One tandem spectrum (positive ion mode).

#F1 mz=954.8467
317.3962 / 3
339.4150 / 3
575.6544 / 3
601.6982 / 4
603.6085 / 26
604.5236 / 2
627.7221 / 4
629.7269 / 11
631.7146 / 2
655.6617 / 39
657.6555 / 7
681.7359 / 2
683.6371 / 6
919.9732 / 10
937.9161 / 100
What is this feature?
Best ion formula, uncertain: C61H112NO6+. A better scan would help confirm this. Some main peaks are unassigned, so the spectrum may be mixed. tR 1715 s.

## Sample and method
Organism or sample type: Homo sapiens
Instrument: LTQ Orbitrap Velos
Strain: Huh7 cell line
Material: cultured cells (lipid extract)
Time: 72 h
Treatment: vehicle (DMSO)
Method: positive ion mode lipidomics, LC-MS/MS
Dataset: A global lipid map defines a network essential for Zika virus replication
Keywords: lipidomics, Zika virus
